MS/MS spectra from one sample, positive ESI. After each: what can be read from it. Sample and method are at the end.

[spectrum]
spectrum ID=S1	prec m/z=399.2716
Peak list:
mz 337.2706 intensity 100 C19H38NaO3+ loss of CH2O3; mz 399.2710 intensity 45 C20H40NaO6+ precursor; mz 338.2735 intensity 22; mz 397.2583 intensity 17; mz 213.0661 intensity 16; mz 335.2562 intensity 14 C19H36NaO3+ loss of CH2O2 + H2O
mz 308.1452 intensity 6; mz 131.0891 intensity 6; mz 381.2605 intensity 5 C20H38NaO5+ loss of H2O; mz 161.0975 intensity 5; mz 291.1759 intensity 4; mz 195.0546 intensity 4
mz 139.0747 intensity 4 C8H11O2+; mz 175.1113 intensity 4 C12H15O+; mz 211.0954 intensity 4; mz 217.1219 intensity 4; mz 173.0983 intensity 4; mz 199.1512 intensity 4
mz 235.1477 intensity 4; mz 121.0630 intensity 4; mz 179.1039 intensity 3; mz 187.1148 intensity 3; mz 241.0594 intensity 3; mz 193.0821 intensity 3
mz 240.1472 intensity 3; mz 337.2145 intensity 3; mz 189.1594 intensity 3; mz 336.2526 intensity 3
ID: Ion C20H40NaO6+, likely [M+Na]+ of C20H40O6; structure open. Confidence 0.76. Eluted at 241 s.
Structure candidates for C20H40O6 [M+Na]+, most likely first: 3,6,8,11-Tetrahydroxy-16,17-dimethyloctadecanoic acid, CC(C)C(C)CCCCC(O)CCC(O)CC(O)CCC(O)CC(=O)O (5%); other (95%)

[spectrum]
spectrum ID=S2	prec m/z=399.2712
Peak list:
mz 337.2703 intensity 100 C19H38NaO3+ loss of CH2O3; mz 399.2722 intensity 45 C20H40NaO6+ precursor; mz 397.2563 intensity 34; mz 338.2733 intensity 23; mz 381.2599 intensity 10 C20H38NaO5+ loss of H2O; mz 335.2541 intensity 9 C19H36NaO3+ loss of CH2O2 + H2O
mz 147.1183 intensity 9; mz 173.1316 intensity 8 C13H17+; mz 353.2643 intensity 7 C19H38NaO4+ loss of CH2O2; mz 199.1462 intensity 7; mz 279.1329 intensity 7; mz 251.1068 intensity 6
mz 107.0852 intensity 6 C8H11+; mz 197.1171 intensity 6 C11H17O3+; mz 189.1222 intensity 6; mz 149.0988 intensity 6; mz 187.1086 intensity 6; mz 253.1948 intensity 5
mz 237.1678 intensity 5; mz 137.0984 intensity 5; mz 169.1001 intensity 5 C13H13+; mz 241.0522 intensity 5; mz 310.1558 intensity 5; mz 211.0994 intensity 5
mz 215.0558 intensity 5; mz 365.1995 intensity 5; mz 229.2006 intensity 5; mz 175.1091 intensity 5
ID: Tentative composition C20H40NaO6+. Confidence 0.71. Eluted at 242 s.

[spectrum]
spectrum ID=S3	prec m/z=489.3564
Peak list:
mz 489.3566 intensity 100 C30H49O5+ precursor; mz 205.1584 intensity 81 C14H21O+; mz 187.1486 intensity 72 C14H19+; mz 175.1481 intensity 38 C13H19+; mz 223.1682 intensity 33 C14H23O2+; mz 121.1011 intensity 27 C9H13+
mz 145.0994 intensity 26; mz 159.1148 intensity 24; mz 147.1163 intensity 23 C11H15+; mz 133.1008 intensity 21 C10H13+; mz 135.1154 intensity 20; mz 161.0955 intensity 18 C11H13O+
mz 203.1420 intensity 17 C14H19O+; mz 453.3363 intensity 17 C30H45O3+ loss of 2 H2O; mz 233.1545 intensity 16 C15H21O2+; mz 173.1325 intensity 16 C13H17+; mz 206.1630 intensity 16; mz 331.2257 intensity 15 C21H31O3+ loss of C9H18O2
mz 301.1779 intensity 14; mz 229.1593 intensity 14 C16H21O+; mz 177.1261 intensity 14; mz 185.1346 intensity 14; mz 153.0913 intensity 13 C9H13O2+; mz 189.1614 intensity 13
mz 176.1539 intensity 13; mz 177.1655 intensity 12; mz 471.3447 intensity 12 C30H47O4+ loss of H2O; mz 123.0788 intensity 12
ID: Ion formula C30H49O5+; adduct and structure open. This scan alone may not settle the call. Confidence 0.98. Eluted at 251 s.

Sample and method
Source: Atta texana
MS platform: maXis
Study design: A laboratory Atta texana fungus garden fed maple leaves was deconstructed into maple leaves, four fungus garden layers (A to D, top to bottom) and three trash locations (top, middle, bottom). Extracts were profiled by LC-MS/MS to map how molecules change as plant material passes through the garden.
Material: fungus garden
Extract: dichloromethane-methanol (2:1)
Method: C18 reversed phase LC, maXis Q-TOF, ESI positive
Setting: fungus garden layer B
Dataset: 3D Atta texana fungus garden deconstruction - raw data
